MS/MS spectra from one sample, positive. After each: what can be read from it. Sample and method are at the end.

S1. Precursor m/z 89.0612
m_z=45.0227; I=6 | m_z=53.9392; I=5 | m_z=55.9350; I=19 | m_z=61.0280; I=100; annotation=C2H5O2+ (loss of C2H4) | m_z=65.0395; I=4 | m_z=72.9384; I=16 | m_z=81.9401; I=5 | m_z=84.0416; I=5 | m_z=87.0028; I=13
Result: Ion formula probably C4H9O2+. This spectrum alone may not be enough to confirm it. Elutes at 123 s.
Candidates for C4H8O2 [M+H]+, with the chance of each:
26% Ethyl acetate, CCOC(C)=O
3% 2-methyloxetan-2-ol, CC1(O)CCO1
3% 2-methoxy-3-methyloxirane, COC1OC1C
68% other

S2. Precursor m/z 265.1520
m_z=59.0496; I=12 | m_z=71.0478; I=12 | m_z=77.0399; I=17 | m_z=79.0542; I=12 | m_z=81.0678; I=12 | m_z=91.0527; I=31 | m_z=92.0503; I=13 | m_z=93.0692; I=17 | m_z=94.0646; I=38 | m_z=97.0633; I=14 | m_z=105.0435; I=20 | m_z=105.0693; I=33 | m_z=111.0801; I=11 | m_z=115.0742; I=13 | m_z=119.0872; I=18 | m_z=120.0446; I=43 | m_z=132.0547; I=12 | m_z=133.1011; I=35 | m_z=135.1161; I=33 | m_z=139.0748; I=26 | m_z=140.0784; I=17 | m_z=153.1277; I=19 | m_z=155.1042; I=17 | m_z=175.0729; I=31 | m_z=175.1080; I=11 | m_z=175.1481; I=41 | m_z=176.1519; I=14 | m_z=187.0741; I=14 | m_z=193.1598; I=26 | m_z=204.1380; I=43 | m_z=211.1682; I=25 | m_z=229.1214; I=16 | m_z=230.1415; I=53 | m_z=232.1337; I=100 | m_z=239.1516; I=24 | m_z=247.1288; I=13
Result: Fragments with one fitting formula: 153.1277 C10H17O+, 135.1161 C10H15+, 94.0646 C6H8N+, 93.0692 C7H9+, 79.0542 C6H7+, 59.0496 C3H7O+. Elutes at 124 s.

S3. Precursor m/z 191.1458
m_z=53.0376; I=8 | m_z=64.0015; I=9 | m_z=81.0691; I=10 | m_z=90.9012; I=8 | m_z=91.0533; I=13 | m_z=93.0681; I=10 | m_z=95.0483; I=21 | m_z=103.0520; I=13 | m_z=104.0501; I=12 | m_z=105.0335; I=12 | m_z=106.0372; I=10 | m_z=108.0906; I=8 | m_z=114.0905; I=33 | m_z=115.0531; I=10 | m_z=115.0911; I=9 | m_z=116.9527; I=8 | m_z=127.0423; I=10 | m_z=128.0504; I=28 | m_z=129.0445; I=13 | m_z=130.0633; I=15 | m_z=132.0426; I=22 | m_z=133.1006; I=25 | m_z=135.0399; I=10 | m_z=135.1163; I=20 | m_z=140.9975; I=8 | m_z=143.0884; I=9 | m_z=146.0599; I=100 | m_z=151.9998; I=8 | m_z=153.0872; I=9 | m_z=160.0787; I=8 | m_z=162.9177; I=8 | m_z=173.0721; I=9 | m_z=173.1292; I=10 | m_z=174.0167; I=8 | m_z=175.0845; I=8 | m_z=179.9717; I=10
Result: Ion formula probably C13H19O+. This spectrum alone may not be enough to confirm it. Much of the strong signal is not assigned to this ion. Elutes at 110 s.

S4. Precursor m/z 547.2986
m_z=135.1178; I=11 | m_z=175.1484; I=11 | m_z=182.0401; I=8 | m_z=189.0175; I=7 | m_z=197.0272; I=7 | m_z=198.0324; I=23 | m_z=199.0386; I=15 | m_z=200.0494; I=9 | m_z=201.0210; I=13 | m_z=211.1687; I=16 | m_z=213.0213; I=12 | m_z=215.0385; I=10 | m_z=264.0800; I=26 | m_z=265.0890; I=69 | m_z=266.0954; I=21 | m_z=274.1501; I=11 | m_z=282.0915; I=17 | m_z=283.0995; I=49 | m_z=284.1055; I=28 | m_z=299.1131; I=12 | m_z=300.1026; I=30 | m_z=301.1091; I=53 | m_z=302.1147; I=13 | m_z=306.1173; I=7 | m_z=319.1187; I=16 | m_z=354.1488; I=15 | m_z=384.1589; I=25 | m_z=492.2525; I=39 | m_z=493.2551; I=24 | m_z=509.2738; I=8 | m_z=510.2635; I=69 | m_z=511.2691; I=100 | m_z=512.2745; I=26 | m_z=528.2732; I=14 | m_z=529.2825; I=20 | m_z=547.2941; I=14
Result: Neutral losses: H2O to 529.2825, 2 H2O to 511.2691. Elutes at 119 s.

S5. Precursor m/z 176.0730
m_z=51.0223; I=8; annotation=C4H3+ | m_z=55.0187; I=8; annotation=C3H3O+ | m_z=61.0270; I=5 | m_z=65.0384; I=11; annotation=C5H5+ | m_z=69.0694; I=4 | m_z=77.0384; I=22; annotation=C6H5+ (loss of C4H5NO2) | m_z=79.0535; I=8; annotation=C6H7+ (loss of C4H3NO2) | m_z=81.0703; I=6 | m_z=91.0542; I=18; annotation=C7H7+ (loss of C3H3NO2) | m_z=92.0494; I=20; annotation=C6H6N+ (loss of C4H4O2) | m_z=93.0706; I=8; annotation=C7H9+ (loss of C3HNO2) | m_z=94.0648; I=17; annotation=C6H8N+ (loss of C4H2O2) | m_z=95.0493; I=13; annotation=C6H7O+ (loss of C4H3NO) | m_z=95.0856; I=6 | m_z=103.0545; I=6; annotation=C8H7+ (loss of C2H3NO2) | m_z=105.0441; I=60 | m_z=105.0688; I=23; annotation=C8H9+ (loss of C2HNO2) | m_z=106.0479; I=5 | m_z=106.0715; I=4 | m_z=115.0564; I=7 | m_z=117.0697; I=9; annotation=C9H9+ (loss of CHNO2) | m_z=118.0764; I=4 | m_z=119.0852; I=33 | m_z=120.0438; I=100; annotation=C7H6NO+ (loss of C3H4O) | m_z=120.0817; I=21 | m_z=121.0483; I=4 | m_z=129.0683; I=5 | m_z=130.0639; I=11; annotation=C9H8N+ (loss of CH2O2) | m_z=133.1013; I=39 | m_z=134.1068; I=6 | m_z=145.1015; I=7 | m_z=147.1166; I=7 | m_z=148.0763; I=48; annotation=C9H10NO+ (loss of CO) | m_z=160.1247; I=5 | m_z=161.1270; I=5 | m_z=176.0699; I=55; annotation=C10H10NO2+ (precursor)
Result: [M+H-H2O]+ of C10H11NO3; best candidate, uncertain: 4-Anilino-4-oxobutanoic acid, O=C(O)CCC(=O)Nc1ccccc1. Elutes at 126 s.
Candidates, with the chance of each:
67% 4-Anilino-4-oxobutanoic acid, O=C(O)CCC(=O)Nc1ccccc1 as [M+H-H2O]+
8% 1-phenylpyrrolidine-2,5-dione, O=C1CCC(=O)N1c1ccccc1 as [M+H]+
25% other

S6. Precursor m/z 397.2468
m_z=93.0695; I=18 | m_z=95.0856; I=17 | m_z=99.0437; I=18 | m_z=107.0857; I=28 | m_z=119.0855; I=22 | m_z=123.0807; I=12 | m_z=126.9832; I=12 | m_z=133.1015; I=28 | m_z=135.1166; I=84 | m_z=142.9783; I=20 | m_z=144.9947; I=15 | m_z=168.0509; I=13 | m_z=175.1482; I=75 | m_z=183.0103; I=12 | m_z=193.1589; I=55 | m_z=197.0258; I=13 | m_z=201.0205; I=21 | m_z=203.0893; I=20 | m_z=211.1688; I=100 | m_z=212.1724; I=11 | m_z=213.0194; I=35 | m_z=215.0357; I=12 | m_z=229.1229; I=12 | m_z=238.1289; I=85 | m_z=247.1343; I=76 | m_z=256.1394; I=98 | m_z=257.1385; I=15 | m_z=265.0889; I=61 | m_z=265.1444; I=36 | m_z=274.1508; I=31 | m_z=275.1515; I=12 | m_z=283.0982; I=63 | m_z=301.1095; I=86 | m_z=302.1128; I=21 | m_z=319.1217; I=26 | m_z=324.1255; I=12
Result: Fragments with one fitting formula: 135.1166 C10H15+, 123.0807 C8H11O+, 119.0855 C9H11+, 107.0857 C8H11+, 95.0856 C7H11+, 93.0695 C7H9+. Elutes at 117 s.

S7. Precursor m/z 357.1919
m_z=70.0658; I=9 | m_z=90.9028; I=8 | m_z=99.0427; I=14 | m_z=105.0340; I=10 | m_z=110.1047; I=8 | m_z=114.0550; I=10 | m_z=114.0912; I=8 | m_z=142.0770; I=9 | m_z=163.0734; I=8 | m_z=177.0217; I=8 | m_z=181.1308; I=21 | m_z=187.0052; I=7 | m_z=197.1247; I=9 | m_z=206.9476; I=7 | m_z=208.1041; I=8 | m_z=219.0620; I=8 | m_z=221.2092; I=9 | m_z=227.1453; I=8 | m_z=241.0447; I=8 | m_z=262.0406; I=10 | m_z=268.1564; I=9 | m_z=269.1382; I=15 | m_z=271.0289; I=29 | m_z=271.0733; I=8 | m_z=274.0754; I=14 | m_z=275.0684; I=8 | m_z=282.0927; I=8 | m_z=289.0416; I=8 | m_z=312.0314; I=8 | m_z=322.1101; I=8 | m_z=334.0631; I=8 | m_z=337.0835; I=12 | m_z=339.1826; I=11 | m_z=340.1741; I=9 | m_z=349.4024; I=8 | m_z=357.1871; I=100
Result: Fragments with one fitting formula: 114.0550 C5H8NO2+, 70.0658 C4H8N+. Possible markers: 70.0658 (proline immonium). Elutes at 109 s.

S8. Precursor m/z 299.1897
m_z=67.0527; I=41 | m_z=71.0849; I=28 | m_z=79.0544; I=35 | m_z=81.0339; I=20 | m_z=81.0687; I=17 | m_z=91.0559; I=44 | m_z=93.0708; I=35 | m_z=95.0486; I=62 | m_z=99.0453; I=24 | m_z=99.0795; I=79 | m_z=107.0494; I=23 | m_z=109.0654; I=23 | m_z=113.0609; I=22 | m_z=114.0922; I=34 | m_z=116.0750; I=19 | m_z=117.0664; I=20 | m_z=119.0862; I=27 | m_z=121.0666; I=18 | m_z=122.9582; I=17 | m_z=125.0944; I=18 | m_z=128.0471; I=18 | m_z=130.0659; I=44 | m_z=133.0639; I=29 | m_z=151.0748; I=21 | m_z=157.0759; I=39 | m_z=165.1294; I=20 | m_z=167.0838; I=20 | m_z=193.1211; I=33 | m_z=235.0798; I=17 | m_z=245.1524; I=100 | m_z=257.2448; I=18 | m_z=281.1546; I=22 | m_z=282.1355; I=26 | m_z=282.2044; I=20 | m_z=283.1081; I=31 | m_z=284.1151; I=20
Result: Formula candidates: C17H23N4O+ (73% of fragment height). Fragments with one fitting formula: 119.0862 C9H11+, 114.0922 C6H12NO+, 109.0654 C7H9O+, 107.0494 C7H7O+, 93.0708 C7H9+, 81.0339 C5H5O+, 79.0544 C6H7+, 71.0849 C5H11+. Elutes at 109 s.

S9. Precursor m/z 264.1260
m_z=67.0546; I=15; annotation=C5H7+ | m_z=69.0705; I=16; annotation=C5H9+ | m_z=83.0858; I=18; annotation=C6H11+ | m_z=91.0550; I=41; annotation=C7H7+ | m_z=92.0495; I=22; annotation=C6H6N+ | m_z=94.0652; I=16; annotation=C6H8N+ | m_z=99.0454; I=23 | m_z=105.0690; I=20; annotation=C8H9+ | m_z=107.0478; I=15 | m_z=109.1006; I=35; annotation=C8H13+ | m_z=115.0521; I=29 | m_z=117.0574; I=43; annotation=C8H7N+• | m_z=118.0641; I=82; annotation=C8H8N+ | m_z=120.0430; I=24; annotation=C7H6NO+ | m_z=120.0824; I=12 | m_z=121.0660; I=15 | m_z=121.1040; I=14 | m_z=127.0736; I=14 | m_z=127.1130; I=17 | m_z=130.0654; I=45; annotation=C9H8N+ | m_z=132.0824; I=19 | m_z=139.0753; I=44; annotation=C8H11O2+ | m_z=141.0557; I=18 | m_z=146.0582; I=32 | m_z=147.1173; I=16; annotation=C11H15+ | m_z=154.0860; I=19; annotation=C8H12NO2+ | m_z=155.0618; I=16 | m_z=157.0854; I=14; annotation=C8H13O3+ | m_z=172.0984; I=22 | m_z=174.0535; I=66; annotation=C10H8NO2+ (loss of C4H10O2) | m_z=188.0702; I=57; annotation=C11H10NO2+ (loss of C3H8O2) | m_z=189.0747; I=14 | m_z=191.1459; I=15 | m_z=205.1378; I=16 | m_z=228.1019; I=14; annotation=C14H14NO2+ (loss of 2 H2O) | m_z=232.1330; I=100
Result: C14H18NO4+; most likely C14H17NO4 as [M+H]+. No structure assigned. Elutes at 106 s.

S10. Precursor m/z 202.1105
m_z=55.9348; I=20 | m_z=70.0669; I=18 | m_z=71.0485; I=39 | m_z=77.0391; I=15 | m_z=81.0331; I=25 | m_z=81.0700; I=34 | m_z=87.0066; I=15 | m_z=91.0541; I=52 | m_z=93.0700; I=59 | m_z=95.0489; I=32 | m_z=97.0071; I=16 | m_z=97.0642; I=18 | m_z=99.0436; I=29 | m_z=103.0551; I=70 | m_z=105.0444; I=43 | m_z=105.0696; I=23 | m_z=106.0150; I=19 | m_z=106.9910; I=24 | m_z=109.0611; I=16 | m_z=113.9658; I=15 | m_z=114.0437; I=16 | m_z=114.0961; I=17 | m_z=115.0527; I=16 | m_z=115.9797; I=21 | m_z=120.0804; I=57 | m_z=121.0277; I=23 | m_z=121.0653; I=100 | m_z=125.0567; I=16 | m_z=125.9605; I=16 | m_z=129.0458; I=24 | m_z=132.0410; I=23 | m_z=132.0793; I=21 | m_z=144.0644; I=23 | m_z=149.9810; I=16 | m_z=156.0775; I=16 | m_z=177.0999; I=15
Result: Formula candidates: C9H16NO4+ (75% of fragment height). Neutral losses: C5H8O4 to 70.0669. Fragments with one fitting formula: 93.0700 C7H9+, 81.0700 C6H9+. Elutes at 91 s.

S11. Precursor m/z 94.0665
m_z=50.0149; I=26; annotation=C4H2+• | m_z=51.0227; I=29; annotation=C4H3+ (loss of C2H5N) | m_z=53.0398; I=14 | m_z=77.0366; I=16 | m_z=78.9978; I=5 | m_z=80.0335; I=14 | m_z=94.0645; I=100; annotation=C6H8N+ (precursor)
Result: Ion formula probably C6H8N+. Possibly formed in the source. Elutes at 127 s.

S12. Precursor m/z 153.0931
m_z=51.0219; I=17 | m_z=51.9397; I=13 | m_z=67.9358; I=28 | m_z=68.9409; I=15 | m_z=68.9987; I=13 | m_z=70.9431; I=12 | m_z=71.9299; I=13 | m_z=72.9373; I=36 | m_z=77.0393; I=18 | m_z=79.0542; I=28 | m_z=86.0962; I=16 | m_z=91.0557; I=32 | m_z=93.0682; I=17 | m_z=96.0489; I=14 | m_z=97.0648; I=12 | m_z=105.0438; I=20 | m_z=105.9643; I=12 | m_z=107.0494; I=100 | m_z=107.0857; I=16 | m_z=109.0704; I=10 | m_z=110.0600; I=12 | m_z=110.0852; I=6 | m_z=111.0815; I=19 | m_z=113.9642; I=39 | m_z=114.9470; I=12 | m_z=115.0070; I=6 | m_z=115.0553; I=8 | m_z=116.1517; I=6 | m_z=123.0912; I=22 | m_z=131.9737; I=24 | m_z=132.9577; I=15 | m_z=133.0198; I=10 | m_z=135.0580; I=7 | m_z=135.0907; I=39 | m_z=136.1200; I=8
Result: Neutral losses: C2H2O to 111.0815, CH2O2 to 107.0857, C2H6O to 107.0494. Fragments with one fitting formula: 107.0857 C8H11+, 107.0494 C7H7O+, 77.0393 C6H5+. Elutes at 111 s.

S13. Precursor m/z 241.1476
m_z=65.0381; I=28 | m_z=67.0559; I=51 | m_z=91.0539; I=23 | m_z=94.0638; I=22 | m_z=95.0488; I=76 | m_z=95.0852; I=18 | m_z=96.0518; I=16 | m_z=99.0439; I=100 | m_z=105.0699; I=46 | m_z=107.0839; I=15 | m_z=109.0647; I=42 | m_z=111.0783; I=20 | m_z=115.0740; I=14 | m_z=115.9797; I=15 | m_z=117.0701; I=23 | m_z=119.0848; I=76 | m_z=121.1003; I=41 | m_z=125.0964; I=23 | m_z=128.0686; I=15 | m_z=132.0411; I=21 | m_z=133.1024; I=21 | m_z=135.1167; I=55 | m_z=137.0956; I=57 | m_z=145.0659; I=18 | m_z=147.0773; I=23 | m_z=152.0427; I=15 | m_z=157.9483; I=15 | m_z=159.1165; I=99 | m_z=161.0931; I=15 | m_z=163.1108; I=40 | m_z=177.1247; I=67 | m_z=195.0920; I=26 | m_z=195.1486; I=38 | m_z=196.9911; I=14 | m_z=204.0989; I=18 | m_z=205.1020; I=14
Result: Fragments with one fitting formula: 135.1167 C10H15+, 119.0848 C9H11+, 105.0699 C8H9+, 95.0852 C7H11+, 91.0539 C7H7+, 65.0381 C5H5+. Possible markers: 91.0539 (benzyl or tropylium). Elutes at 112 s.

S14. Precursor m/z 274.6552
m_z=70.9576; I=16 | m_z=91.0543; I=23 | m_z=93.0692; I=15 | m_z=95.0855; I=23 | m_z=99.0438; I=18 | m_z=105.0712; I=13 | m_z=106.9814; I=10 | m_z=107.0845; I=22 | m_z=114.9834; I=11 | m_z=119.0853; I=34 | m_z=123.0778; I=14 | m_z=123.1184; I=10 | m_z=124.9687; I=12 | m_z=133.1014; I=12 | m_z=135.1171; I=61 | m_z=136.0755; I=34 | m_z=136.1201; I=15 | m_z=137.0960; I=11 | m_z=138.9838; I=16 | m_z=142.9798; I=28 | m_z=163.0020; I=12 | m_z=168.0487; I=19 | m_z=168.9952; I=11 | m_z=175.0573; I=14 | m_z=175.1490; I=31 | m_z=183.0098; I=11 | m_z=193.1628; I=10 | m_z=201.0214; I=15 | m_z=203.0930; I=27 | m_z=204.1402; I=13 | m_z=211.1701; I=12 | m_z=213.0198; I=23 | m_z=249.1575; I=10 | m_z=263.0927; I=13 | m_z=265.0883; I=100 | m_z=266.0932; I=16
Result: No confident match or formula. Elutes at 122 s.

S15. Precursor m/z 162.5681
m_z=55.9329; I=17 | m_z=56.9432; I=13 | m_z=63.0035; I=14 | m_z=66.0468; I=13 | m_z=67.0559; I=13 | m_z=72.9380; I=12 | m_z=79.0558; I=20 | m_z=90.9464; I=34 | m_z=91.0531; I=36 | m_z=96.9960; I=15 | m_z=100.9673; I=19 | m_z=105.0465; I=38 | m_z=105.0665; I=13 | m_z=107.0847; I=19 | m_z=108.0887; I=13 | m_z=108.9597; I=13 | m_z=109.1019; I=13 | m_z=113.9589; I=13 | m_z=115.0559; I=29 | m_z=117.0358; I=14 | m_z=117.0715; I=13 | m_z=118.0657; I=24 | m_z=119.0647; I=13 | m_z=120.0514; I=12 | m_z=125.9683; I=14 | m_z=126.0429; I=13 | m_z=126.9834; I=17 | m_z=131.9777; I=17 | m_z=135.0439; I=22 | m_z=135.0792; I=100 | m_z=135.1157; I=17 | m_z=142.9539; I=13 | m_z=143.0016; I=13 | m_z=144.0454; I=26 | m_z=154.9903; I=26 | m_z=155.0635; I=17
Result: Not annotated. Elutes at 125 s.

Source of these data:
Sample origin: Stachybotrys
Acquired on: Xevo G2 Q-Tof
This injection: treatment: SAHA (HDAC inhibitor)
Project: Stachybotrys at
